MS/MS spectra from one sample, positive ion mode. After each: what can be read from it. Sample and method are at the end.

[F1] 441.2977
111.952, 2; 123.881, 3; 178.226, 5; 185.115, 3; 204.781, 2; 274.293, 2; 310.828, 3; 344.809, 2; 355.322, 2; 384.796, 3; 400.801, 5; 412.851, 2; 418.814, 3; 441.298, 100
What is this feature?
Best ion formula, uncertain: C26H42NaO4+. This scan alone may not settle the call. Energy setting: 20.

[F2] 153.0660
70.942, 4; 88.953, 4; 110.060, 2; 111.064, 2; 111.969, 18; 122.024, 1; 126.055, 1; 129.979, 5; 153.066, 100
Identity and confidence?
Best ion formula, uncertain: C7H9N2O2+. This spectrum alone may not be enough to confirm it. Energy setting: 20.

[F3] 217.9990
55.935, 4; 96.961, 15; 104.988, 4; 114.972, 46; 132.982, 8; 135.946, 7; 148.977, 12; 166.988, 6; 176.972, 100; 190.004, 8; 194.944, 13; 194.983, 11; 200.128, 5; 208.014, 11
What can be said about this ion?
Likely inorganic or metal-containing ion. Energy setting: 25.

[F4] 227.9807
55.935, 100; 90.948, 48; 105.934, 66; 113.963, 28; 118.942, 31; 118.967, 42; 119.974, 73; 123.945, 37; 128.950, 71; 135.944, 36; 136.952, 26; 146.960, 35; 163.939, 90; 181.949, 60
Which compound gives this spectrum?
Likely inorganic or metal-containing ion. Energy setting: 40.

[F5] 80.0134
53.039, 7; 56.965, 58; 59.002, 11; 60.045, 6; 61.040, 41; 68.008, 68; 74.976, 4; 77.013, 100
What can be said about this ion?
No formula scored well. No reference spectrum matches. Energy setting: 15.

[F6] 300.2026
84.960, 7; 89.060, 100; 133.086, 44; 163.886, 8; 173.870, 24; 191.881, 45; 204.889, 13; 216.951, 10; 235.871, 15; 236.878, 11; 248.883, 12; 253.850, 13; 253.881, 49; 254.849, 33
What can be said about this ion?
Best ion formula, uncertain: C12H30NO7+. This scan alone may not settle the call. Much of the strong signal is not assigned to this ion. Energy setting: 30.

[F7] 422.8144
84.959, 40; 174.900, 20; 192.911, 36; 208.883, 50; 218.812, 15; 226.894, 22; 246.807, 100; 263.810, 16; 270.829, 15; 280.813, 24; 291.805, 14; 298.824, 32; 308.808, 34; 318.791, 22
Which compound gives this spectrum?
Likely inorganic or metal-containing ion. Energy setting: 50.

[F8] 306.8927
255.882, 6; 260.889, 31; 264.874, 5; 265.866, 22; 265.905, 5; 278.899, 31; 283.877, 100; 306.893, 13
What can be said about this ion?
Likely inorganic or metal-containing ion. Energy setting: 10.

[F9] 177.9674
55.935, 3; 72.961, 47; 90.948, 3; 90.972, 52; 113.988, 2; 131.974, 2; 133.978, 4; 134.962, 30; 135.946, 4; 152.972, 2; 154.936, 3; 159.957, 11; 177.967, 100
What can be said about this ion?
Likely inorganic or metal-containing ion. Energy setting: 15.

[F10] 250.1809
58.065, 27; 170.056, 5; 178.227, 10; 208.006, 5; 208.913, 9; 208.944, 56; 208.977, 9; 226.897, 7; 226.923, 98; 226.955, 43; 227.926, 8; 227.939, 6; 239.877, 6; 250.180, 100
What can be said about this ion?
The ion is C15H24NO2+. This scan alone may not settle the call. Much of the strong signal is not assigned to this ion. Energy setting: 10.

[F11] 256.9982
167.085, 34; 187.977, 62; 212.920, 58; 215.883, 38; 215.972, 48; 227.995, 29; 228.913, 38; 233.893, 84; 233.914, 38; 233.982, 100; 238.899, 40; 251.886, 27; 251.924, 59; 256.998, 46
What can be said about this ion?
Likely inorganic or metal-containing ion. Energy setting: 20.

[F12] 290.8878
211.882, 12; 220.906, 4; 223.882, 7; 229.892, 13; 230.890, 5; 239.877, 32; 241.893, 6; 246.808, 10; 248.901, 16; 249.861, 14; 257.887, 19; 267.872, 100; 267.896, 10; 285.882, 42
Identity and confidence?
Likely inorganic or metal-containing ion. Energy setting: 20.

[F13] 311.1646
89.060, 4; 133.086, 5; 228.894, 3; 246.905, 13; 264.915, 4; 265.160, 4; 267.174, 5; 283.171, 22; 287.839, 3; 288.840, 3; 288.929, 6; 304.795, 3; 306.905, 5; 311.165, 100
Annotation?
Best ion formula, uncertain: C20H23O3+. Energy setting: 10.

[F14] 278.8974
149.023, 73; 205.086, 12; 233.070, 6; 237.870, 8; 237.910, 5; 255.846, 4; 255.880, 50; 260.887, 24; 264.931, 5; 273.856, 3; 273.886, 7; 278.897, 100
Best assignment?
Likely inorganic or metal-containing ion. Energy setting: 10.

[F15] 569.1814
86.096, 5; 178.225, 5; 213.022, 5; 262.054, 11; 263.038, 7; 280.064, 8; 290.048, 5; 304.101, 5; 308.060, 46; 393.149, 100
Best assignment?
Best ion formula, uncertain: C25H33N2O11S+. Energy setting: 25.
Peaks: 393.149 = C19H25N2O5S+ loss of C6H8O6 | 308.060 = C14H14NO5S+ | 304.101 = C16H18NO3S+ | 290.048 = C14H12NO4S+ | 280.064 = C13H14NO4S+ | 263.038 = C13H11O4S+ | 262.054 = C13H12NO3S+ | 213.022 = C9H9O4S+ | 86.096 = C5H12N+

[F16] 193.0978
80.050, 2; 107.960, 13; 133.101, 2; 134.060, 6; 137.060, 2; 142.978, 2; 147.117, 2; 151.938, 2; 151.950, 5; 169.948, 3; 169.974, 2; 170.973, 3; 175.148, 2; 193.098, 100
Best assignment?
Small ions: 137.060 C8H9O2+, 80.050 C5H6N+. No formula scored well. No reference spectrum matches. Energy setting: 20.

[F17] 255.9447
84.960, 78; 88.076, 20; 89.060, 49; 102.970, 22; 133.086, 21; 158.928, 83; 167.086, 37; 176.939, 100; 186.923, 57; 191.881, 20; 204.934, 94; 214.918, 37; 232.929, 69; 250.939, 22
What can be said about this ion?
Likely inorganic or metal-containing ion. Energy setting: 30.

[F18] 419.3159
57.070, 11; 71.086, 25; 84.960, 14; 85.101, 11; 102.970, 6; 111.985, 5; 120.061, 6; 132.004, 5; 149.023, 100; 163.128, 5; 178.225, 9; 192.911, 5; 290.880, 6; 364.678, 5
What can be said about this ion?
Likely formula C26H42O4 ([M+H]+, ion C26H43O4+). Class: Benzene and substituted derivatives. This scan alone may not settle the call. Energy setting: 60.
Peaks: 149.023 = C8H5O3+ | 85.101 = C6H13+ | 71.086 = C5H11+ | 57.070 = C4H9+
Chance of each structure for C26H42O4 [M+H]+: Diisononyl phthalate, CC(C)CCCCCCOC(=O)c1ccccc1C(=O)OCCCCCCC(C)C, p=0.08 | Octyl decyl phthalate, CCCCCCCCCCOC(=O)c1ccccc1C(=O)OCCCCCCCC, p=0.04 | something else, p=0.88

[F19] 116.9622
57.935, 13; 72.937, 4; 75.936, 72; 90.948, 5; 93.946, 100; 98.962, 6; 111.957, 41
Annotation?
Likely inorganic or metal-containing ion. Energy setting: 20.

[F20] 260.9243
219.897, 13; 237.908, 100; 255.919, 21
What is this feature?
Likely inorganic or metal-containing ion. Energy setting: 20.

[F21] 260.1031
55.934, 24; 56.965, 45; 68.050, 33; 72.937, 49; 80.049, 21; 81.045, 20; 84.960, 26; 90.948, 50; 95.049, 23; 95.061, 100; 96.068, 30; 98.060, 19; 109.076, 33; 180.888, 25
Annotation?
Best ion formula, uncertain: C13H14N3O3+. Energy setting: 80.
Peaks: 109.076 = C6H9N2+ loss of C7H5NO3 | 98.060 = C5H8NO+ loss of C8H6N2O2 | 95.061 = C5H7N2+ loss of C8H7NO3 | 95.049 = C6H7O+ loss of C7H7N3O2 | 81.045 = C4H5N2+ loss of C9H9NO3 | 80.049 = C5H6N+ loss of C8H8N2O3 | 68.050 = C4H6N+ loss of C9H8N2O3

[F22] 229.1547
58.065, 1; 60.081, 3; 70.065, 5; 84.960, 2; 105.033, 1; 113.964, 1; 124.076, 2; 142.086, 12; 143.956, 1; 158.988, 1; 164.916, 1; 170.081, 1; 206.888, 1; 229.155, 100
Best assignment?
Tentatively Tmap, CC(C(=O)N1CCCC1C(=O)[O-])[N+](C)(C)C (C11H21N2O3, [M]+). Class: Carboxylic acids and derivatives. Energy setting: 25.
Peaks: 229.155 = C11H21N2O3+ (precursor) | 170.081 = C8H12NO3+ loss of C3H9N | 142.086 = C7H12NO2+ loss of C4H9NO | 124.076 = C7H10NO+ loss of C4H11NO2 | 105.033 = C7H5O+ loss of C4H16N2O2 | 70.065 = C4H8N+ loss of C7H13NO3 | 60.081 = C3H10N+ loss of C8H11NO3 | 58.065 = C3H8N+ loss of C8H13NO3
Chance of each structure for C11H20N2O3 [M]+: Tmap, CC(C(=O)N1CCCC1C(=O)[O-])[N+](C)(C)C, p=0.66 | something else, p=0.34

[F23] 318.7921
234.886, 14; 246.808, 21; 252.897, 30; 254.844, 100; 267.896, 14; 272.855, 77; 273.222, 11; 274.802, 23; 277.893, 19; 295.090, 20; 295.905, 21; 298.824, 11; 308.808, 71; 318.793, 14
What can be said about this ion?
Likely inorganic or metal-containing ion. Energy setting: 20.

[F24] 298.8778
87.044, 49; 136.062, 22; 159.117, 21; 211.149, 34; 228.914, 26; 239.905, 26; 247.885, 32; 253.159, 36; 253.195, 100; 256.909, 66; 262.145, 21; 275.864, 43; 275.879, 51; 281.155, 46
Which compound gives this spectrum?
Small ions: 87.044 C4H7O2+. No formula scored well. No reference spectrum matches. Energy setting: 20.

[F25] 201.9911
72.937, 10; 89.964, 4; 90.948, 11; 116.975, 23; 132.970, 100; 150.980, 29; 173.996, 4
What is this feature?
Likely inorganic or metal-containing ion. Energy setting: 40.

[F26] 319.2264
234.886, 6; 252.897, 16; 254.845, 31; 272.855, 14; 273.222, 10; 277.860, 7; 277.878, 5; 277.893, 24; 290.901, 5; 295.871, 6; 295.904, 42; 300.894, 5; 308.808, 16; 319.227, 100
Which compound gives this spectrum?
Neutral losses: CH2O2 to 273.222. No formula scored well. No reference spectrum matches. Energy setting: 15.

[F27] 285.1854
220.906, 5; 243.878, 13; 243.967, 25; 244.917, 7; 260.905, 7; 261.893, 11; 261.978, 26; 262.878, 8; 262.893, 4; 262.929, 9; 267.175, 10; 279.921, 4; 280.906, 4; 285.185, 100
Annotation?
Best ion formula, uncertain: C19H25O2+. Energy setting: 10.

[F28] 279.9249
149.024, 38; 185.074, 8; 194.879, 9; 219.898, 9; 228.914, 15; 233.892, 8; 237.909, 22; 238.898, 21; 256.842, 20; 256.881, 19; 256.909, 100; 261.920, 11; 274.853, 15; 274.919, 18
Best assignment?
Likely inorganic or metal-containing ion. Energy setting: 15.

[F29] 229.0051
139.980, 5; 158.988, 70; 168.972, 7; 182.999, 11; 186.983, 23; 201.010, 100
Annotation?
Neutral losses: CO to 201.010, CH2O2 to 182.999. No formula scored well. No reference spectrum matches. Energy setting: 20.

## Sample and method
Species named by the depositors: Homo sapiens
Dataset: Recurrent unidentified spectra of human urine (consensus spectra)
